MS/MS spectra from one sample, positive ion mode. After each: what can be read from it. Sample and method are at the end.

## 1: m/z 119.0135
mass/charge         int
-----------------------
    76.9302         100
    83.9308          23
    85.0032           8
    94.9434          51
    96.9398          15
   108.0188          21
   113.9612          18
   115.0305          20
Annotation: Likely inorganic or metal-containing ion. This scan alone may not settle the call. Estimated probability 0.60. tR 760 s.

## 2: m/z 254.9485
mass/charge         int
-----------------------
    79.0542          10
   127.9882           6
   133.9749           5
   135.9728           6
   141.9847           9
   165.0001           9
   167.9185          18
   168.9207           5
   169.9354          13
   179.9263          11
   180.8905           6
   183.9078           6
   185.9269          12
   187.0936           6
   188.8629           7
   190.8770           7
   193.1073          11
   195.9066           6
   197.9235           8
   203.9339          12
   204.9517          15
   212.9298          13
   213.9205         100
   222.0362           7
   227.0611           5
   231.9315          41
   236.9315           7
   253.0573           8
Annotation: Tentative composition C7H6Cl3N2O2+. This scan alone may not settle the call. tR 778 s.

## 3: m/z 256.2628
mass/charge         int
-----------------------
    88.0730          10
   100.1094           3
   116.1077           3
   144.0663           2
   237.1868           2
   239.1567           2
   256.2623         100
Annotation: Tentative composition C16H34NO+. tR 720 s.

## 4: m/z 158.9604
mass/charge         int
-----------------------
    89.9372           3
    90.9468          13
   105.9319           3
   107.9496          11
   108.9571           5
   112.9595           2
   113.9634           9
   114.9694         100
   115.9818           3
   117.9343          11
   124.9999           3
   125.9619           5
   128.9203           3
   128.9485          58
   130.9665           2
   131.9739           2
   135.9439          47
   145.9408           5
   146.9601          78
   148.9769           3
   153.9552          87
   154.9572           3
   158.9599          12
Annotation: Likely inorganic or metal-containing ion. Estimated probability 0.80. tR 780 s.

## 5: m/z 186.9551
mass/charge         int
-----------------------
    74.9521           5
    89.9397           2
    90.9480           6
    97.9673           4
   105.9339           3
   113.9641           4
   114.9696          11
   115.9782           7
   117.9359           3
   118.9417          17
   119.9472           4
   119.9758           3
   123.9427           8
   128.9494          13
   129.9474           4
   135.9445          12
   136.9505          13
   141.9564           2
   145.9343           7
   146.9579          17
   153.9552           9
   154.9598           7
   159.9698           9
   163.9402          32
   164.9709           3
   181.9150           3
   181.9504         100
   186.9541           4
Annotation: Likely inorganic or metal-containing ion. Estimated probability 0.80. tR 776 s.

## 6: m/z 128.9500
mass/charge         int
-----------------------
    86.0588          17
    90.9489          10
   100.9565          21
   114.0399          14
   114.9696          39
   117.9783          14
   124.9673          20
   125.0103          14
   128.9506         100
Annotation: Tentative composition C2H3Cl2O2+. This scan alone may not settle the call. tR 778 s.

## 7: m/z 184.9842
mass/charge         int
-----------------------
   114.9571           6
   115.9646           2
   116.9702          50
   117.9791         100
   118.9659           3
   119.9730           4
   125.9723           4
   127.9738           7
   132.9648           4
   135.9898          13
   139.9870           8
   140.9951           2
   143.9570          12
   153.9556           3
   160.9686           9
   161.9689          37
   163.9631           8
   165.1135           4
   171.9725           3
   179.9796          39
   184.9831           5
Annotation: Likely inorganic or metal-containing ion. Estimated probability 0.80. tR 764 s.

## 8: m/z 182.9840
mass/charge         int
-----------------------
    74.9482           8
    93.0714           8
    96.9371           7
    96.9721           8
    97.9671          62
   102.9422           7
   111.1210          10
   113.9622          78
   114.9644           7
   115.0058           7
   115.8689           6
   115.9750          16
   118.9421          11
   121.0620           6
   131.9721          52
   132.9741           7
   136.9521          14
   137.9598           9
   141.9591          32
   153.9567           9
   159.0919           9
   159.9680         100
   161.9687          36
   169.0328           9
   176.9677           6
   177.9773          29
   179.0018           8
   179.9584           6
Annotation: Likely inorganic or metal-containing ion. Estimated probability 0.80. tR 773 s.

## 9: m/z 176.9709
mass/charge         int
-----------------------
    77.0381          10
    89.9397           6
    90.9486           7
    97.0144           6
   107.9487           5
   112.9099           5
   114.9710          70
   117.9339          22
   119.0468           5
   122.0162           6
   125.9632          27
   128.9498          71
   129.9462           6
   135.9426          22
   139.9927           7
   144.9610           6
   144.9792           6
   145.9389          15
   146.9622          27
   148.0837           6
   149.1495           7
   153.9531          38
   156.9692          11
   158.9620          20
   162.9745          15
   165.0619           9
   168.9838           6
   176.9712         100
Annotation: Likely inorganic or metal-containing ion. Estimated probability 0.80. tR 776 s.

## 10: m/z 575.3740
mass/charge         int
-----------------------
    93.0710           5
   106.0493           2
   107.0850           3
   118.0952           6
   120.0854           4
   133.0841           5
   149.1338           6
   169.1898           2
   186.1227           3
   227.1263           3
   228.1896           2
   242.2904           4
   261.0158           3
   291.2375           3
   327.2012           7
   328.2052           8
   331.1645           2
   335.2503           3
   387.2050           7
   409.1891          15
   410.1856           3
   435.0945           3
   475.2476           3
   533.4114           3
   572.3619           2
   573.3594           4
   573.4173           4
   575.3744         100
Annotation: Tentative composition C28H56NaO10+. This ion alone may not settle the call. tR 701 s.

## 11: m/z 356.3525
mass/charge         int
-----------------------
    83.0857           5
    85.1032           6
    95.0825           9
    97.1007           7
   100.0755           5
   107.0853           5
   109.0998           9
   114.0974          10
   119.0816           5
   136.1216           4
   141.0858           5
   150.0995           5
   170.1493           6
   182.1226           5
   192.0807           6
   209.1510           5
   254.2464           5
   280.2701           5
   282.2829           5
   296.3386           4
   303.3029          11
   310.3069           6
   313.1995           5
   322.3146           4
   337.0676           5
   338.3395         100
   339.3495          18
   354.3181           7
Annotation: Mass differences fit H2O to 338.3395. C22H46NO2+; most likely C22H45NO2 as [M+H]+. No structure assigned. Estimated probability 0.83. tR 716 s.

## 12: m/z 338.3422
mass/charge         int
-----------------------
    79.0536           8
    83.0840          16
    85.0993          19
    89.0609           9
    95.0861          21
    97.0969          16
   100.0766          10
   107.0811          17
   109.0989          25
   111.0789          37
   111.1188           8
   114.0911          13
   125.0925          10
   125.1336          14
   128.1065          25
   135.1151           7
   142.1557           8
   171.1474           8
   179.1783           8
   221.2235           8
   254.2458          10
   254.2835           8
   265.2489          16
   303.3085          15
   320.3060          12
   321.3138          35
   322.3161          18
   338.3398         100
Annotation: Mass differences fit NH3 to 321.3138. Main product ions: 321.3138 C22H41O+, 128.1065 C7H14NO+, 111.0789 C7H11O+. Likely the lipid FA 22:1 amide (C22H43NO, [M+H]+). tR 715 s.

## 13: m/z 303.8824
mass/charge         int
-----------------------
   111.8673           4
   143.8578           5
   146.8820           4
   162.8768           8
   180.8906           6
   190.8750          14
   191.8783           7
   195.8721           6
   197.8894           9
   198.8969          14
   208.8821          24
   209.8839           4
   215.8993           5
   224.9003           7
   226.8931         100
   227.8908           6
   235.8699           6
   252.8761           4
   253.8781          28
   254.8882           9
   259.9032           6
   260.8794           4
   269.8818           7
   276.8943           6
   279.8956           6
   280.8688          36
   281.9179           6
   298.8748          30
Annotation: Likely inorganic or metal-containing ion. Estimated probability 0.80. tR 781 s.

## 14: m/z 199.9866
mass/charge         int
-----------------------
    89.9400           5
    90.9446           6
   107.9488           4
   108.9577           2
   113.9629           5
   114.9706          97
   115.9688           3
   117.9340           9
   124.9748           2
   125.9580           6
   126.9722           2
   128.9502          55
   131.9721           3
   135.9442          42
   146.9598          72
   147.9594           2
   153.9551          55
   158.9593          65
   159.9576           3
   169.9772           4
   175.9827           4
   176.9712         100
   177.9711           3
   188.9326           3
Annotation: Likely inorganic or metal-containing ion. Estimated probability 0.80. tR 776 s.

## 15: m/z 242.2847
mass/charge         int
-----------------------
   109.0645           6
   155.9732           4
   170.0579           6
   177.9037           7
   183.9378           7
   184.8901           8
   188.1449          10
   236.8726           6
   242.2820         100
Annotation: Ion formula C16H36N+; adduct and structure open. tR 743 s.

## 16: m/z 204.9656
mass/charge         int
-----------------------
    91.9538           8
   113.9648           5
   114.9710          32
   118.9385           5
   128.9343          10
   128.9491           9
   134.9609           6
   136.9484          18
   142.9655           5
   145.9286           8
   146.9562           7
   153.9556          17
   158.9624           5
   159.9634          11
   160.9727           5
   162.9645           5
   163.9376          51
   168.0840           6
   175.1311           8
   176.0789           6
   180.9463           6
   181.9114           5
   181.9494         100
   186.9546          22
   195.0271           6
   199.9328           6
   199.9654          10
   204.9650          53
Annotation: Likely inorganic or metal-containing ion. Estimated probability 0.80. tR 781 s.

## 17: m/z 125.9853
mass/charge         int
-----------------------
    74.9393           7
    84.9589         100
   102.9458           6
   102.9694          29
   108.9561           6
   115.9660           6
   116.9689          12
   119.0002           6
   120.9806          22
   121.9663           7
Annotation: Likely inorganic or metal-containing ion. Estimated probability 0.80. tR 770 s.

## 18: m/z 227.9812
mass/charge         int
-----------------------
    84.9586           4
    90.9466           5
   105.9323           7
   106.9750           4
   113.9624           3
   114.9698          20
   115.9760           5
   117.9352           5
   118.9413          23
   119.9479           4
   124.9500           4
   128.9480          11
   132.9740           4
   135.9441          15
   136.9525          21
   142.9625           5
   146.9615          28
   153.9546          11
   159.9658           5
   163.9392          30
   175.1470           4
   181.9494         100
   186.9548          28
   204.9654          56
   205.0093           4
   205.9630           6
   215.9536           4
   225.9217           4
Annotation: Likely inorganic or metal-containing ion. Estimated probability 0.80. tR 775 s.

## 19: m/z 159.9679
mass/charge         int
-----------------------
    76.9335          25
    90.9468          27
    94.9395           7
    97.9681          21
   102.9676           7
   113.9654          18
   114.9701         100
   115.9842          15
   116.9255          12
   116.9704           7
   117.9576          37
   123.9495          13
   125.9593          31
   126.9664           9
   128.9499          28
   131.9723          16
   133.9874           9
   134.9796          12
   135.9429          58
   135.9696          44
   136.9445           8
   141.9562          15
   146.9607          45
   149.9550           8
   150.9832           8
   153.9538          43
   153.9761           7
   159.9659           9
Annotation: Likely inorganic or metal-containing ion. Estimated probability 0.80. tR 766 s.

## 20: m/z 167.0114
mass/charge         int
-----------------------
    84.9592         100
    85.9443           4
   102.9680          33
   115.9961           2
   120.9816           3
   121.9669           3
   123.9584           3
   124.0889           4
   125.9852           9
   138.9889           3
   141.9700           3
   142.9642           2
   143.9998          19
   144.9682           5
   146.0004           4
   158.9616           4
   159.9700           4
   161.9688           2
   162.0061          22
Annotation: Likely inorganic or metal-containing ion. Estimated probability 0.80. tR 776 s.

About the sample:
Source: Homo sapiens
Instrument: maXis
Extract: 90% ethanol
Method: RP C18 LC-MS/MS positive, maXis qTOF
Material: feces (swab extract)
Study: AMG 500 antibiotics 09222016
Accession: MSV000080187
